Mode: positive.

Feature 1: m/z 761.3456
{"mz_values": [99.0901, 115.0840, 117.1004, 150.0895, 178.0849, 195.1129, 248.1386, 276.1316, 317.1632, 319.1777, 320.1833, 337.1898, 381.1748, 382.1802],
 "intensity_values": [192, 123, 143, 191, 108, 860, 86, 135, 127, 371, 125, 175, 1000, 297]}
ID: The ion at 381.1748 would be the monomer if this is a proton-bound dimer. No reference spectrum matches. No confident formula. Small ions: 117.1004 C5H13N2O+, 99.0901 C5H11N2+. RT = 133 s

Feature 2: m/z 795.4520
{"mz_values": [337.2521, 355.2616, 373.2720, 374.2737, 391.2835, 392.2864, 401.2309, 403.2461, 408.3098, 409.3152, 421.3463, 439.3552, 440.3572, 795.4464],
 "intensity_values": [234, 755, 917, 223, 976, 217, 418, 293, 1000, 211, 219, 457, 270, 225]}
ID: Ion formula probably C42H67O14+. (p = 0.58). RT = 306 s.
Peak assignments: 337.2521 C24H33O+; 355.2616 C24H35O2+; 373.2720 C24H37O3+; 391.2835 C24H39O4+; 401.2309 C24H33O5+; 403.2461 C24H35O5+; 439.3552 C30H47O2+; 795.4464 C42H67O14+ (precursor)

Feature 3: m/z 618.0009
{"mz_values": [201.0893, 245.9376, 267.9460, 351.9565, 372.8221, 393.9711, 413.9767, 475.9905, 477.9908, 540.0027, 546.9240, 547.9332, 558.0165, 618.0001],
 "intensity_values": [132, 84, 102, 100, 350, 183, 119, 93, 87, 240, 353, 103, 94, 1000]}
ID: Likely inorganic or metal-containing ion. (p = 0.80). RT = 340 s

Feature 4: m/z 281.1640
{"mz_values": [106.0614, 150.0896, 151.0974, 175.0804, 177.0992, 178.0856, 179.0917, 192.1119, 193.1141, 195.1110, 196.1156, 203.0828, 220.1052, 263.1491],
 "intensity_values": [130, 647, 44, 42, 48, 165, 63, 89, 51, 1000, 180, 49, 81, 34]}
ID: Ion formula probably C18H21N2O+. Much of the strong signal is not assigned to this ion. RT = 91 s

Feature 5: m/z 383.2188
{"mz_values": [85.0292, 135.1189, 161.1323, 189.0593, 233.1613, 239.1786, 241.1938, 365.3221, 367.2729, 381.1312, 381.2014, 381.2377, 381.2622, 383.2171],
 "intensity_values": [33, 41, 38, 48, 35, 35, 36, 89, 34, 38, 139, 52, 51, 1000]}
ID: Ion formula probably C22H32NaO4+. RT = 333 s

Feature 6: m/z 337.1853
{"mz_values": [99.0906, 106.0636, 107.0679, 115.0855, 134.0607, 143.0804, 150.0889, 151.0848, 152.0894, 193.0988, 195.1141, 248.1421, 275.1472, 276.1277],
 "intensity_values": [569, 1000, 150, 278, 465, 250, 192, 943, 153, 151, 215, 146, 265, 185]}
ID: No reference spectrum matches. Formula candidates: C16H25N4O4+, score 0.08. Small ions: 115.0855 C5H11N2O+, 99.0906 C5H11N2+. RT = 132 s

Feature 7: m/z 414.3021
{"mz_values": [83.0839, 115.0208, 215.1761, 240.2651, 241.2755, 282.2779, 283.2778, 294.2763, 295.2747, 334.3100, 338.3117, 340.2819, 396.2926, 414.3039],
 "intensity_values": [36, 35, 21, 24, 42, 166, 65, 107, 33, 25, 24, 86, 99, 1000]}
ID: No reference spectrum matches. Formula candidates: C23H44NO3S+, score 0.60. The first would be C23H43NO3S as [M+H]+. Assuming C23H44NO3S+: peaks explained: 396.2926 C23H42NO2S+, 340.2819 C20H38NO3+, 334.3100 C22H40NO+, 294.2763 C19H36NO+, 282.2779 C18H36NO+, 240.2651 C16H34N+, 115.0208 C5H7OS+, 83.0839 C6H11+. RT = 483 s

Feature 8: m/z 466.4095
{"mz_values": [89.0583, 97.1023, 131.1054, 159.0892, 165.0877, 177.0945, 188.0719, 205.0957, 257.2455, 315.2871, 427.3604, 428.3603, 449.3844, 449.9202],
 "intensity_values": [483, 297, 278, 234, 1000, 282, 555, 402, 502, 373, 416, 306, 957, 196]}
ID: Ion formula probably C25H56NO6+. A better scan would help confirm this. Much of the strong signal is not assigned to this ion. RT = 450 s

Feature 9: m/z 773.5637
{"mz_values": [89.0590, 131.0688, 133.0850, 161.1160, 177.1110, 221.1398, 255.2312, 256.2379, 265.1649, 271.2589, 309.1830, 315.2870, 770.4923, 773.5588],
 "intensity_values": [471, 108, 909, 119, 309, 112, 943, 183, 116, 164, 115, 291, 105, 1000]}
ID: C39H81O14+; most likely C39H80O14 as [M+H]+. No structure assigned. (p = 0.73). RT = 411 s.
Peak assignments: 89.0590 C4H9O2+; 131.0688 C6H11O3+; 133.0850 C6H13O3+; 161.1160 C8H17O3+; 177.1110 C8H17O4+; 255.2312 C16H31O2+; 309.1830 C21H25O2+; 315.2870 C19H39O3+; 773.5588 C39H81O14+ (precursor)
Chance of each structure for C39H80O14 [M+H]+: CCCCCCCCCCCCCOCCOCCOCCOCCOCCOCCOCCOCCOCCOCCOCCOCCOCCO, p=0.38; not listed, p=0.62

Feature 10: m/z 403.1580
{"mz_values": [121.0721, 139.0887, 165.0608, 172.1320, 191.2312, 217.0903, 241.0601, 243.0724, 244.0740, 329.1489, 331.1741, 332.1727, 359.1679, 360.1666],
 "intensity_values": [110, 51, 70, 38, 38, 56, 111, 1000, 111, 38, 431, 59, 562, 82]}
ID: Ion formula probably C17H24N4NaO6+. This ion alone may not settle the call. (p = 0.67). RT = 132 s.
Peak assignments: 359.1679 C16H24N4NaO4+ (loss of CO2)

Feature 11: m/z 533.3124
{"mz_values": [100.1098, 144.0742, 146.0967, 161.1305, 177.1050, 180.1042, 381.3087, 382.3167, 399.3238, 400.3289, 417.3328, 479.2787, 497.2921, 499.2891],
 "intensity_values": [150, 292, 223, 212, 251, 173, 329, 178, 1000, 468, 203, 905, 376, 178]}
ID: C27H49O8S+; most likely C27H48O8S as [M+H]+. No structure assigned. RT = 264 s

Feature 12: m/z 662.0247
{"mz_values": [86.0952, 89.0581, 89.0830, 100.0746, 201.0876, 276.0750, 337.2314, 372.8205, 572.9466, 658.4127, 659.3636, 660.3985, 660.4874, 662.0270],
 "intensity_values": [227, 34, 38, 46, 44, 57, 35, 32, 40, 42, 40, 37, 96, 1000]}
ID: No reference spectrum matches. No confident formula. Small ions: 89.0581 C4H9O2+, 86.0952 C5H12N+. Often a marker: 86.0952 (leucine or isoleucine immonium); isomers are possible. RT = 358 s

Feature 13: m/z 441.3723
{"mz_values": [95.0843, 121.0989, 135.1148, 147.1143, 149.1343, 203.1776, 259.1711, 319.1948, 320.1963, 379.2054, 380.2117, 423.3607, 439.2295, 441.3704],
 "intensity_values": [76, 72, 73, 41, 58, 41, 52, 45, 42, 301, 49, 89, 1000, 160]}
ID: Composition C30H49O2+; not identified further. Much of the strong signal is not assigned to this ion. RT = 348 s

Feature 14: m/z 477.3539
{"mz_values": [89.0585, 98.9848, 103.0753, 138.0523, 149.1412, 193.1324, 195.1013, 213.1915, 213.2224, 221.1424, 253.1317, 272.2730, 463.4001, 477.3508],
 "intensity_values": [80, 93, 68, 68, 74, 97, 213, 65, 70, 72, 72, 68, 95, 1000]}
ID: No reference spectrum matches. No confident formula. Small ions: 103.0753 C5H11O2+, 89.0585 C4H9O2+. Often a marker: 89.0585 (polyethylene glycol unit); isomers are possible. RT = 471 s

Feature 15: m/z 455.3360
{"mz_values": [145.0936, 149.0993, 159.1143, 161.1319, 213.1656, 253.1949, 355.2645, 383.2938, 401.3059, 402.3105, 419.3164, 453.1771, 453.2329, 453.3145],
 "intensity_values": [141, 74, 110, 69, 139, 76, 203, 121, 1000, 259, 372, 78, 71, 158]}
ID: Ion formula probably C26H47O6+. This ion alone may not settle the call. RT = 257 s

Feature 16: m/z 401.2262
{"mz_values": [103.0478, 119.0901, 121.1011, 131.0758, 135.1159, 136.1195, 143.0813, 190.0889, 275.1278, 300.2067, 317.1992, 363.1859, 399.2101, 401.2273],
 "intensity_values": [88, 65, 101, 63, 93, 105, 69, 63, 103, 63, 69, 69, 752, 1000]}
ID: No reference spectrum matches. No confident formula. Small ions: 135.1159 C10H15+, 121.1011 C9H13+. RT = 302 s

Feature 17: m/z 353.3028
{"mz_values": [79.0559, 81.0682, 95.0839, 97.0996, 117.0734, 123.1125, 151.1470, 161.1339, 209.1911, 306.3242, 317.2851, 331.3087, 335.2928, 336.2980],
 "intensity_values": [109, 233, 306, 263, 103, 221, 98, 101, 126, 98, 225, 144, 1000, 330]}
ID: Ion formula probably C22H41O3+. (p = 0.87). RT = 445 s.
Peak assignments: 81.0682 C6H9+; 95.0839 C7H11+; 97.0996 C7H13+; 151.1470 C11H19+; 335.2928 C22H39O2+ (loss of H2O)

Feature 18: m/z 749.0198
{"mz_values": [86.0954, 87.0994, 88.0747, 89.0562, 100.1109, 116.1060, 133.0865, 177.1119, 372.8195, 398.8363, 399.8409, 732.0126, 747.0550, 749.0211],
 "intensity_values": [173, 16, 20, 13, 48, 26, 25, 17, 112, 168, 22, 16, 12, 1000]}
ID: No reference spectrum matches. No confident formula. Small ions: 100.1109 C6H14N+, 88.0747 C4H10NO+, 86.0954 C5H12N+. Often a marker: 86.0954 (leucine or isoleucine immonium); isomers are possible. RT = 270 s

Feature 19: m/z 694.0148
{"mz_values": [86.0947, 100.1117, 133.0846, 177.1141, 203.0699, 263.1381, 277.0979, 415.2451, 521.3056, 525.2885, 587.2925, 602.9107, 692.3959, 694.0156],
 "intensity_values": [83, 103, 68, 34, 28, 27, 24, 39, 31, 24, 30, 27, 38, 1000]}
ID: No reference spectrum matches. No confident formula. Small ions: 100.1117 C6H14N+, 86.0947 C5H12N+. Often a marker: 86.0947 (leucine or isoleucine immonium); isomers are possible. RT = 224 s

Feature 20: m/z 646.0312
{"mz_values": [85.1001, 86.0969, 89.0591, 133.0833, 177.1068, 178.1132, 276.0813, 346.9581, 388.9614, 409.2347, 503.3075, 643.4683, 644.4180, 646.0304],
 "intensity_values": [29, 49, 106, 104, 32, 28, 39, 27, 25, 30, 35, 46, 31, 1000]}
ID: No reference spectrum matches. No confident formula. Small ions: 89.0591 C4H9O2+, 86.0969 C5H12N+, 85.1001 C6H13+. Often a marker: 89.0591 (polyethylene glycol unit), 86.0969 (leucine or isoleucine immonium); isomers are possible. RT = 355 s

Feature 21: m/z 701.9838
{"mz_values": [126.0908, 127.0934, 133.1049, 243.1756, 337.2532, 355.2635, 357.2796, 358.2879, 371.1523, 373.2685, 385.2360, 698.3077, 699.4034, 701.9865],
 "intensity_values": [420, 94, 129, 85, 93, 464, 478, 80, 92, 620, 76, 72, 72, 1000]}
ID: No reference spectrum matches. No confident formula. RT = 331 s

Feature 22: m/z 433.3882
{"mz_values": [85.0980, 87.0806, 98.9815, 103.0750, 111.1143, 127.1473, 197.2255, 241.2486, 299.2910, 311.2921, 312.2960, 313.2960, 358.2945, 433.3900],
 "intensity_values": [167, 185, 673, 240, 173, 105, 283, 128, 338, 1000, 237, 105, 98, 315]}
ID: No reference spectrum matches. No confident formula. Small ions: 127.1473 C9H19+, 87.0806 C5H11O+. RT = 492 s

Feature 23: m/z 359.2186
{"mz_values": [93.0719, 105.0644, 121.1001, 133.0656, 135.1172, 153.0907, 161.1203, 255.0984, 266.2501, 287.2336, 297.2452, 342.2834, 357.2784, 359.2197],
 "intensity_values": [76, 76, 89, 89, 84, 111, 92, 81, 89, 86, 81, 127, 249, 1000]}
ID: Ion formula probably C22H31O4+. The call may need more than this one scan. RT = 364 s

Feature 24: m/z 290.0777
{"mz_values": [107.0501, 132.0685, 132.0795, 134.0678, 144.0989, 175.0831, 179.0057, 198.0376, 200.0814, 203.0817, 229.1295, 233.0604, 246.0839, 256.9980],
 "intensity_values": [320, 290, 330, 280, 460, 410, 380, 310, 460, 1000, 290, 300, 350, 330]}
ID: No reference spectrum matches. No confident formula. Small ions: 132.0795 C9H10N+. RT = 126 s

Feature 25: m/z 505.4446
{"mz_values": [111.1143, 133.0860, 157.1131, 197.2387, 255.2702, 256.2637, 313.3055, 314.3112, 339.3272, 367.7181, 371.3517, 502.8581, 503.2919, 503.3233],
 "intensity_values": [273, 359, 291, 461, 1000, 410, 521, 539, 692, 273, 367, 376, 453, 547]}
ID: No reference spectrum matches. No confident formula. RT = 523 s

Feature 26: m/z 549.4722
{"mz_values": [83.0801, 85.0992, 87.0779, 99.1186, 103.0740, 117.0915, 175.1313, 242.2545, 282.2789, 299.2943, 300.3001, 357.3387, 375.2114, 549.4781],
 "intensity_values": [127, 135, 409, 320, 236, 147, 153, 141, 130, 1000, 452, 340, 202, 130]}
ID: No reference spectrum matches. No confident formula. RT = 515 s

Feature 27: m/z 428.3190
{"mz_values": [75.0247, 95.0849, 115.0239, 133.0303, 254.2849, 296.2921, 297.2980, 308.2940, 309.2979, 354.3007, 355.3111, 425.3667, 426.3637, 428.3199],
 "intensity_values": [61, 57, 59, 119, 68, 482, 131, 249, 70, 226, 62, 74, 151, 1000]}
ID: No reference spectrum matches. No confident formula. Small ions: 95.0849 C7H11+. RT = 513 s

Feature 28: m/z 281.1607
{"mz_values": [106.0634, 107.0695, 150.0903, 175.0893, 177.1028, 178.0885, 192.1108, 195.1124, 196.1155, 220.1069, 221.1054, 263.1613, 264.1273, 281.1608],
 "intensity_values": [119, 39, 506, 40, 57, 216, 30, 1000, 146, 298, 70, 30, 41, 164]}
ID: C13H21N4O3+; most likely C13H20N4O3 as [M+H]+. No structure assigned. Class: Carboxylic acids and derivatives. (p = 0.86). RT = 90 s.
Peak assignments: 106.0634 C7H8N+ (loss of C6H13N3O3); 150.0903 C9H12NO+ (loss of C4H9N3O2); 195.1124 C10H15N2O2+ (loss of C3H6N2O); 220.1069 C11H14N3O2+ (loss of C2H7NO); 281.1608 C13H21N4O3+ (precursor)

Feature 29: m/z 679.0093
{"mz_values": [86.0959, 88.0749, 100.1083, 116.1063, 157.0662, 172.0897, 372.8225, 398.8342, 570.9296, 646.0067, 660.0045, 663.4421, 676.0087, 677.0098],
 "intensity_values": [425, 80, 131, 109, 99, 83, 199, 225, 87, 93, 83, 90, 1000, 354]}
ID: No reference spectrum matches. No confident formula. Small ions: 88.0749 C4H10NO+, 86.0959 C5H12N+. Often a marker: 86.0959 (leucine or isoleucine immonium); isomers are possible. RT = 302 s

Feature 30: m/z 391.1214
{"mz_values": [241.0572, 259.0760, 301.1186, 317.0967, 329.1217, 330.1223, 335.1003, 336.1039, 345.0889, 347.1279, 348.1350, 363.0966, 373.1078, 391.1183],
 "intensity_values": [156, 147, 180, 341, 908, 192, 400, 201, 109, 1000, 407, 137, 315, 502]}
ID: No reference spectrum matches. No confident formula. Precursor loses H2O to 373.1078, CO2 to 347.1279, C5H8O4 to 259.0760. RT = 112 s

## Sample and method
Sample origin: Homo sapiens
Acquired on: maXis
Study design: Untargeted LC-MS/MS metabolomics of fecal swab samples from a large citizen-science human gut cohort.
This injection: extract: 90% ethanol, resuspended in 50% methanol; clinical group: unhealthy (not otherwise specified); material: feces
Data set: AmericanGut3K dataset
Tags: Fecal
